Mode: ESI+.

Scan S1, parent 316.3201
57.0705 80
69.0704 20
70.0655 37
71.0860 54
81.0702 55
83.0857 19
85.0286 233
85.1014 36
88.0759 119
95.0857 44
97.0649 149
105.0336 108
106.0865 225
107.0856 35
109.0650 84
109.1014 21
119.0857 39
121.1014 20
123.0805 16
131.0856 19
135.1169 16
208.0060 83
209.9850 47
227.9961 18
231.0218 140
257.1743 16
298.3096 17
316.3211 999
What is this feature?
The ion is C19H42NO2+. Confidence 0.98. It comes off at 5.1 min.

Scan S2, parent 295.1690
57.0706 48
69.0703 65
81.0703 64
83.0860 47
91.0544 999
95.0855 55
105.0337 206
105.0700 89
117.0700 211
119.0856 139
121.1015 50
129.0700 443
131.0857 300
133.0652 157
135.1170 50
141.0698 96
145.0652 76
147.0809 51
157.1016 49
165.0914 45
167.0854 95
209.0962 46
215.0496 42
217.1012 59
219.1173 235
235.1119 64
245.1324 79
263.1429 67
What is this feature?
Ion formula probably C20H23O2+. Confidence 0.74. It comes off at 5.0 min.

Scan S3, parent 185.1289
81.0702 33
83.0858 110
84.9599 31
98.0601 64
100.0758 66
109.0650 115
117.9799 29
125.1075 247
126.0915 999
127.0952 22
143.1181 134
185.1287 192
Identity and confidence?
Neutral losses: C2H2O to 143.1181, C2H4O2 to 125.1075. Likely formula C9H16N2O2 ([M+H]+, ion C9H17N2O2+). Confidence 0.80. It comes off at 4.9 min.
Ranked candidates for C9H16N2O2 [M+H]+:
  N-[3-(2-oxopyrrolidin-1-yl)propyl]acetamide, CC(=O)NCCCN1CCCC1=O: 0.35
  something else: 0.65

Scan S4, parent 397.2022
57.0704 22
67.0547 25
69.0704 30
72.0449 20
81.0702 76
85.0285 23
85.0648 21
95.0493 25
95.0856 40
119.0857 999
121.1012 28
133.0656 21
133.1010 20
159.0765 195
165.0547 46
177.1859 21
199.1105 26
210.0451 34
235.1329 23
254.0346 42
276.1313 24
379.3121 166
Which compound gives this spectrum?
The ion is C24H29O5+. A better scan would help confirm this. Confidence 0.93. It comes off at 4.9 min.
Ranked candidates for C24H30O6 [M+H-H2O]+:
  Dimethyldibenzylidene sorbitol, Cc1ccc(C2OC3COC(c4ccc(C)c(C)c4)OC3C(C(O)CO)O2)cc1C: 0.17
  Cc1ccc(C)c(C2OC3COC(c4cc(C)ccc4C)OC3C(C(O)CO)O2)c1: 0.06
  something else: 0.77

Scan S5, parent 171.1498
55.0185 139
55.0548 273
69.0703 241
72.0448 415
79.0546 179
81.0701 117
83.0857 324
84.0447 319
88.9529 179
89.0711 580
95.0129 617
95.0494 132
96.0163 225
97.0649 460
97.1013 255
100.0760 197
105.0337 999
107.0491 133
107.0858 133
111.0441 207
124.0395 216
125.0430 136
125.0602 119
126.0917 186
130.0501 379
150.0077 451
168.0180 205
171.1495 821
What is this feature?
Neutral losses: C2H7N to 126.0917. The ion is C9H19N2O+. A better scan would help confirm this. It comes off at 4.9 min.

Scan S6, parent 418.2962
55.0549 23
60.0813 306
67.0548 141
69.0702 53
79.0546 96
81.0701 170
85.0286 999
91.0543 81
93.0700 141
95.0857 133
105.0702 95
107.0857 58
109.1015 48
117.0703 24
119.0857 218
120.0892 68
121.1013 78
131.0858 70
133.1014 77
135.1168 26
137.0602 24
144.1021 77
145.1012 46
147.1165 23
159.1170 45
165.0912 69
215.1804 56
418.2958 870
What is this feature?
Tentatively the lipid CAR 18:5 (C25H39NO4, [M+H]+). Confidence 0.67. It comes off at 4.9 min.

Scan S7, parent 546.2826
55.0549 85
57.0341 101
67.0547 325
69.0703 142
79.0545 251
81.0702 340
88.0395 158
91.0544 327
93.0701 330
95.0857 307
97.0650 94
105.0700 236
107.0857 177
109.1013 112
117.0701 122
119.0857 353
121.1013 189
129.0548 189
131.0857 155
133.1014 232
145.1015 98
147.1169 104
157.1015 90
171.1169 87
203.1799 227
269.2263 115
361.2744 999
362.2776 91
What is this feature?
Tentatively the lipid LPS 20:4 (C26H44NO9P, [M+H]+). Confidence 0.54. It comes off at 5.0 min.

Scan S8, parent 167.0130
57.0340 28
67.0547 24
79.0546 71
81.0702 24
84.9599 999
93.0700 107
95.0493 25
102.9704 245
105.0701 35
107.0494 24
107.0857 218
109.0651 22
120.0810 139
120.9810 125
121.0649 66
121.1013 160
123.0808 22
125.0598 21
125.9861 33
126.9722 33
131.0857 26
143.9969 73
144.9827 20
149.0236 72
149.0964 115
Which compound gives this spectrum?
Reads as calcium adduct ion (CaC5H7N2O2+). A better scan would help confirm this. Confidence 0.87. It comes off at 5.1 min.

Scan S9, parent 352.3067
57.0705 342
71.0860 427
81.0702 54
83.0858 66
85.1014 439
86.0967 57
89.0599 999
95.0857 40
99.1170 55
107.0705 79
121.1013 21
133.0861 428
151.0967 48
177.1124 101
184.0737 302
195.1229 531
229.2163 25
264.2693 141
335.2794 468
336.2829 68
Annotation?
Neutral losses: NH3 to 335.2794. Fragments with one fitting formula: 133.0861 C6H13O3+, 107.0705 C4H11O3+, 89.0599 C4H9O2+, 86.0967 C5H12N+, 85.1014 C6H13+, 83.0858 C6H11+, 71.0860 C5H11+, 57.0705 C4H9+. Often a marker: 133.0861 (polyethylene glycol unit), 89.0599 (polyethylene glycol unit); isomers are possible. It comes off at 5.1 min.

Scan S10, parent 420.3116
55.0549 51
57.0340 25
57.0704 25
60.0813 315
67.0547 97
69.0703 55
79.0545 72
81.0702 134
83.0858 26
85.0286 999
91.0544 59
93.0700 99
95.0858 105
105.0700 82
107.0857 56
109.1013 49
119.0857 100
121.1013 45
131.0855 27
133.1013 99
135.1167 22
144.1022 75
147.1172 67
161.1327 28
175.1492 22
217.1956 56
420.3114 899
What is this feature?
Tentatively the lipid CAR 18:4 (C25H41NO4, [M+H]+). Confidence 0.53. It comes off at 5.1 min.

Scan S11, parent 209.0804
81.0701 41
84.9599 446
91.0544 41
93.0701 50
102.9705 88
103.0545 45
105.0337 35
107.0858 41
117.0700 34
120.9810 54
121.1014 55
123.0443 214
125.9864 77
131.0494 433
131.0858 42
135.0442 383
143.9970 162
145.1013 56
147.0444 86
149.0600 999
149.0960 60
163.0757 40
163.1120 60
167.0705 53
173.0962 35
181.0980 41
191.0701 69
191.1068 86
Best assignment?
Neutral losses: C2H4O2 to 149.0600. Ion formula probably C11H13O4+. This spectrum alone may not be enough to confirm it. Confidence 0.63. It comes off at 5.0 min.

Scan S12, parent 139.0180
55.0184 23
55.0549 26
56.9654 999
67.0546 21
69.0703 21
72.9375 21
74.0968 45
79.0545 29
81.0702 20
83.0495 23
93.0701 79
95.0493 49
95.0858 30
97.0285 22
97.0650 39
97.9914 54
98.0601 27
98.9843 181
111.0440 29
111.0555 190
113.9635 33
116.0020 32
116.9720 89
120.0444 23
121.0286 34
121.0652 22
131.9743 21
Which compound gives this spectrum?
Reads as calcium adduct ion (CaC4H7N2O+). Confidence 0.79. It comes off at 4.9 min.

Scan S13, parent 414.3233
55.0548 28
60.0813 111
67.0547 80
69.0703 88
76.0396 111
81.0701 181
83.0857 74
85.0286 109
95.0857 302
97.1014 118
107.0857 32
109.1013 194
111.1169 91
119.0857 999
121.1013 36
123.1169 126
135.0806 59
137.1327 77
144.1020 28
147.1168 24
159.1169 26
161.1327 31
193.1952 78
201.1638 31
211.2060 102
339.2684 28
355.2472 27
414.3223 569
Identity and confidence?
The ion is C23H44NO5+. Confidence 1.00. It comes off at 5.0 min.

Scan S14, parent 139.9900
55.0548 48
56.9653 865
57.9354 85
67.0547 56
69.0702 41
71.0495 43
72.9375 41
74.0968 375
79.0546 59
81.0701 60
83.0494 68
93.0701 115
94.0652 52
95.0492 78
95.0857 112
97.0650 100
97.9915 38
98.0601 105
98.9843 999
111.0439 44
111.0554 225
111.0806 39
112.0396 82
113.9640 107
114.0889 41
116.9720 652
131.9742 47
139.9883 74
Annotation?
No confident match or formula. It comes off at 5.0 min.

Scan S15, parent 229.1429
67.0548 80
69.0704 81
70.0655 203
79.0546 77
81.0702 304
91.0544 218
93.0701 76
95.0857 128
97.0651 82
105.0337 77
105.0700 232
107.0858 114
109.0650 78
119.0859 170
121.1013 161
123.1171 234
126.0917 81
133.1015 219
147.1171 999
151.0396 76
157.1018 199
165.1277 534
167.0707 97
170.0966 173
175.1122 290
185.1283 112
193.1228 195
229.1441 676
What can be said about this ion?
Neutral losses: 2 H2O to 193.1228, 3 H2O to 175.1122, CH2O2 + H2O to 165.1277. Fragments with one fitting formula: 165.1277 C11H17O+, 123.1171 C9H15+, 121.1013 C9H13+, 107.0858 C8H11+, 97.0651 C6H9O+, 95.0857 C7H11+, 81.0702 C6H9+, 70.0655 C4H8N+. Often a marker: 70.0655 (proline immonium); isomers are possible. It comes off at 4.9 min.

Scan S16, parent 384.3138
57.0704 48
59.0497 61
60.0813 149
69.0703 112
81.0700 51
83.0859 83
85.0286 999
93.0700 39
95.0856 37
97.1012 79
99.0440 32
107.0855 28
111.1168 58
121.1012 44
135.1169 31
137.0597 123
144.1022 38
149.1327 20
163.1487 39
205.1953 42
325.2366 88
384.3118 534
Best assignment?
Fragments with one fitting formula: 111.1168 C8H15+, 97.1012 C7H13+, 85.0286 C4H5O2+, 83.0859 C6H11+, 81.0700 C6H9+, 69.0703 C5H9+, 60.0813 C3H10N+, 59.0497 C3H7O+. Often a marker: 85.0286 (the acylcarnitine marker); isomers are possible. It comes off at 5.1 min.

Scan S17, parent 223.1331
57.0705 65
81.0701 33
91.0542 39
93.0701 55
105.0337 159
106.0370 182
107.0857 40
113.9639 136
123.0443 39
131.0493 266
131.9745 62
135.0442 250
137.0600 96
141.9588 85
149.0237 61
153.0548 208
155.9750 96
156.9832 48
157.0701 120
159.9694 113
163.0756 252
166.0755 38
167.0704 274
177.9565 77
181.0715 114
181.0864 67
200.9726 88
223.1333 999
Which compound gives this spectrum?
Neutral losses: C3H6 to 181.0864, C4H8 to 167.0704. Ion formula probably C13H19O3+. Confidence 0.70. It comes off at 5.1 min.

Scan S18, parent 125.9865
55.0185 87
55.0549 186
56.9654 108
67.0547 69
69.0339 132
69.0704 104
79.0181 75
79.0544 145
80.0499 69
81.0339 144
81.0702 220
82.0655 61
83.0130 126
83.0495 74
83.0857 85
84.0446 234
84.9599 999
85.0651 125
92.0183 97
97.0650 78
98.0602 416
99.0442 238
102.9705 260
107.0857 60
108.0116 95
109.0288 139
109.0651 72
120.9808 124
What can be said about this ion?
Fragments with one fitting formula: 79.0181 C5H3O+. It comes off at 5.0 min.

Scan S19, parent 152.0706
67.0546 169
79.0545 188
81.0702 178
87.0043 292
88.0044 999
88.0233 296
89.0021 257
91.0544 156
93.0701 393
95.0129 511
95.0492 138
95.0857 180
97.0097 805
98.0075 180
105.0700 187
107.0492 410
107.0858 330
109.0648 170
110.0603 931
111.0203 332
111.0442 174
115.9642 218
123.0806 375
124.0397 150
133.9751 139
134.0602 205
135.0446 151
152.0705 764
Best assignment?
Neutral losses: H2O to 134.0602, C2H2O to 110.0603, HNCO to 109.0648, CH3NO to 107.0492. The ion is C8H10NO2+. It comes off at 4.9 min.

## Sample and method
Species: Homo sapiens
MS platform: Q Exactive
Preparation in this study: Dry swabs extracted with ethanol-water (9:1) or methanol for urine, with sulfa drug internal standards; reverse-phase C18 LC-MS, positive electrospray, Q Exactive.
Material: urine
Method: C18 positive ESI, Q Exactive
Clinical group: healthy
Extract: methanol
Project: Amerindians UrbanizationGradient
Repository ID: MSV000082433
